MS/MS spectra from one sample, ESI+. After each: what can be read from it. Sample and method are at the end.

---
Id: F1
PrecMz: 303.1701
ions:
  112.073: 2
  141.068: 3
  142.076: 3
  148.077: 3
  162.185: 2
  166.085: 6
  169.086: 3  # C9H13O3+
  174.094: 3
  180.096: 3
  183.093: 2
  185.105: 2
  186.123: 2
  187.100: 2
  198.129: 3
  200.101: 6
  200.140: 2
  201.115: 2
  208.810: 2
  213.105: 5
  214.109: 2
  214.144: 2  # C11H20NO3+ (loss of C6H3N)
  215.117: 8  # C13H15N2O+ (loss of C4H8O2)
  217.086: 3  # C13H13O3+ (loss of C4H10N2)
  226.125: 5
  227.119: 3  # C14H15N2O+ (loss of C3H8O2)
  228.130: 6
  230.141: 5  # C14H18N2O+•
  243.149: 43  # C15H19N2O+ (loss of C2H4O2)
  244.154: 11
  245.156: 3
  255.111: 2  # C15H15N2O2+ (loss of C2H8O)
  268.130: 3
  286.148: 3
  288.141: 2
  301.155: 5
  303.169: 100  # C17H23N2O3+ (precursor)
Call: Ion C17H23N2O3+, likely [M+H]+ of C17H22N2O3; structure open. Confidence 0.83. Elutes at 255 s.

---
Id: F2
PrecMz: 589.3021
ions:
  133.087: 3
  180.102: 7  # C10H14NO2+
  199.133: 16  # C11H19O3+
  212.132: 3
  255.152: 3
  256.123: 3
  271.141: 4  # C11H19N4O4+
  273.129: 3
  299.139: 33  # C17H19N2O3+
  300.146: 8  # C17H20N2O3+•
  305.142: 3
  313.162: 3
  331.173: 3
  333.183: 14
  334.190: 8  # C21H24N3O+
  343.161: 5  # C14H23N4O6+
  344.179: 5
  346.190: 20  # C22H24N3O+
  347.200: 10  # C24H27O2+
  348.206: 13  # C22H26N3O+
  349.203: 6
  392.206: 7  # C21H30NO6+
  405.205: 5  # C26H29O4+
  406.211: 12  # C24H28N3O3+
  420.233: 4  # C30H30NO+
  421.234: 7
  422.246: 4  # C30H32NO+
  464.215: 32  # C26H30N3O5+
  465.225: 39  # C28H33O6+
  465.274: 3  # C28H37N2O4+
  466.234: 67
  467.241: 14
  586.378: 9
  587.285: 7
  587.376: 7
  589.300: 100  # C33H41N4O6+ (precursor)
Call: Ion C33H41N4O6+, likely [M+H]+ of C33H40N4O6; structure open. Confidence 0.82. Elutes at 250 s.
Possible structures for C33H40N4O6 [M+H]+ (probability): CC=C1C(=CC2=NC(=Cc3[nH]c(CC4NC(=O)C(CC)=C4C)c(C)c3CCC(=O)O)C(CCC(=O)O)=C2C)NC(=O)C1C (in silico): 0.13; something else: 0.87

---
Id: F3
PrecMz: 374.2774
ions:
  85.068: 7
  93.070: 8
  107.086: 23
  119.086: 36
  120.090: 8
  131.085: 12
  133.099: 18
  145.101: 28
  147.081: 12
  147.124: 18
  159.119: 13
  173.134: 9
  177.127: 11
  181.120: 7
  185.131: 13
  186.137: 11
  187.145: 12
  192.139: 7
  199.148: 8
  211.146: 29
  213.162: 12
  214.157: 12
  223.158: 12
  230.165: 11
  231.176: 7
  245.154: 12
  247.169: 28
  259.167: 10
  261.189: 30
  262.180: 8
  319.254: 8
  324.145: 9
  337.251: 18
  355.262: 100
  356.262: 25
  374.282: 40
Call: Fragments with one fitting formula: 147.124 C5H15N4O+, 145.101 C11H13+, 131.085 C10H11+, 119.086 C9H11+, 107.086 C8H11+, 93.070 C7H9+. No formula scored well. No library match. Elutes at 250 s.

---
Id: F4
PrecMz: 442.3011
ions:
  89.058: 8
  107.046: 6
  110.061: 7
  117.062: 5
  135.119: 6
  143.081: 7
  143.107: 100  # C8H15O2+
  144.110: 14
  145.114: 6
  152.072: 6
  158.105: 6
  160.946: 5
  175.134: 7
  177.128: 6
  191.084: 6
  196.116: 7
  224.182: 9
  246.913: 6
  256.086: 6
  257.112: 5
  270.142: 6
  275.173: 7
  275.194: 6
  303.200: 6
  314.103: 5
  324.129: 8
  348.134: 6
  371.078: 9
  387.257: 11
  388.220: 5
  398.300: 6
  406.284: 7
  407.249: 10
  425.272: 56  # C20H41O9+ (loss of NH3)
  440.313: 12
  442.304: 7  # C20H44NO9+ (precursor)
Call: [M+NH4]+ of C20H40O9; best candidate, uncertain: CCCCCC(=O)OCCOCCOCCOCCOCCOCCOCCO. A better scan would help confirm this. Confidence 0.66. Elutes at 252 s.
Possible structures for C20H40O9 [M+NH4]+ (probability): CCCCCC(=O)OCCOCCOCCOCCOCCOCCOCCO: 0.66; something else: 0.34

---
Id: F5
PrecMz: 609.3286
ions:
  145.033: 9
  148.075: 40  # C9H10NO+
  150.094: 14
  166.085: 100  # C9H12NO2+
  167.088: 8
  168.099: 48
  169.103: 8
  180.099: 44
  215.173: 8
  239.053: 11  # C9H9N3O5+•
  245.132: 14  # C19H17+
  273.157: 9
  277.150: 8  # C10H21N4O5+
  287.143: 12  # C21H19O+
  291.170: 63  # C16H23N2O3+
  293.188: 49
  294.190: 20
  299.132: 9
  303.131: 15
  303.169: 50  # C17H23N2O3+
  305.173: 17  # C18H25O4+
  319.162: 13
  357.142: 8
  357.172: 12
  470.269: 10  # C31H36NO3+
  494.745: 9
  553.291: 8  # C31H41N2O7+ (loss of C2H4N2)
  575.839: 8
  589.305: 10
  590.279: 10
  604.344: 8
  606.357: 10
  607.252: 9
  607.314: 17
  607.361: 13
  609.335: 49
Call: Best ion formula, uncertain: C33H45N4O7+. Confidence 0.57. Elutes at 252 s.
Possible structures for C33H44N4O7 [M+H]+ (probability): CCC1=C(C)C(O)(Cc2[nH]c(Cc3[nH]c(C=C4NC(=O)C(C)C4CC)c(C)c3CCC(=O)O)c(CCC(=O)O)c2C)NC1=O: 0.06; CCC1=C(O)NC(Cc2[nH]c(Cc3[nH]c(C=C4NC(=O)C(C)C4CC)c(C)c3CCC(=O)O)c(CCC(=O)O)c2C)C12CO2: 0.04; something else: 0.90

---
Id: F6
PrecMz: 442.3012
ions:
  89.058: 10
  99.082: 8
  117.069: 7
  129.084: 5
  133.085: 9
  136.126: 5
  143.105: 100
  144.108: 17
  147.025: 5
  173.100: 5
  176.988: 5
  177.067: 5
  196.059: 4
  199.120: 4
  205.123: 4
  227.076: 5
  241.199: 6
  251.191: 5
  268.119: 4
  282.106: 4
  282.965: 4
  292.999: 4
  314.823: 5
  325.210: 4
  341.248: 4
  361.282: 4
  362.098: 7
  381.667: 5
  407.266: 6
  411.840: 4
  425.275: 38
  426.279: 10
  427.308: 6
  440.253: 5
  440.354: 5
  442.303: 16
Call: Composition C20H44NO9+; not identified further. A better scan would help confirm this. Elutes at 252 s.

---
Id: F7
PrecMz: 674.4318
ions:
  81.037: 13
  89.059: 7
  143.076: 9
  151.097: 8  # C6H15O4+
  168.108: 10
  199.132: 100  # C11H19O3+
  229.120: 9
  235.136: 10  # C17H17N+•
  260.136: 8
  262.104: 7
  263.115: 8
  276.135: 9
  304.089: 12  # C8H18NO11+
  305.203: 7
  307.138: 7  # C13H23O8+
  344.024: 8
  366.073: 9
  429.109: 8
  433.276: 8
  437.060: 7
  447.289: 8
  475.277: 9  # C20H43O12+
  477.092: 8
  480.110: 8
  492.248: 8
  511.183: 8
  577.534: 8
  591.380: 9
  600.240: 12
  605.200: 7
  635.146: 10
  640.309: 7
  658.352: 8
  661.779: 8
  671.362: 10
  672.369: 8
Call: Ion C31H64NO14+, likely [M+NH4]+ of C31H60O14; structure open. A better scan would help confirm this. Confidence 0.71. Elutes at 251 s.

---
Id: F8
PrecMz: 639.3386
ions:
  89.061: 11
  120.078: 6
  152.083: 6
  166.091: 7
  180.101: 100  # C10H14NO2+
  181.100: 10  # C14H13+
  194.120: 10
  198.831: 6
  199.136: 18  # C14H17N+•
  247.179: 6  # C15H23N2O+
  254.102: 6  # C12H16NO5+
  255.154: 8  # C9H23N2O6+
  300.149: 6  # C20H18N3+
  303.173: 7  # C22H23O+
  305.186: 26  # C17H25N2O3+
  306.196: 13  # C20H24N3+
  321.185: 7  # C22H25O2+
  345.175: 14  # C14H25N4O6+
  347.118: 18
  347.158: 92  # C18H23N2O5+
  348.163: 22
  369.044: 8  # C16H9N4O7+
  371.167: 6
  373.195: 6  # C17H29N2O7+
  435.107: 6
  449.164: 6  # C20H25N4O8+
  463.257: 8
  470.268: 7  # C31H36NO3+
  471.279: 12  # C22H39N4O7+
  489.784: 6
  519.259: 6  # C29H35N4O5+
  585.125: 6
  602.020: 6
  636.362: 25
  637.191: 9
  637.338: 10
Call: Best ion formula, uncertain: C34H47N4O8+. Confidence 0.59. Elutes at 250 s.

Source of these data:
Organism: Homo sapiens
Mass spectrometer: maXis impact HD
Sample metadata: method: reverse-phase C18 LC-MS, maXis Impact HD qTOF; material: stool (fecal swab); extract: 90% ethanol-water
Title: American Gut Phase 1 - Metabolomics
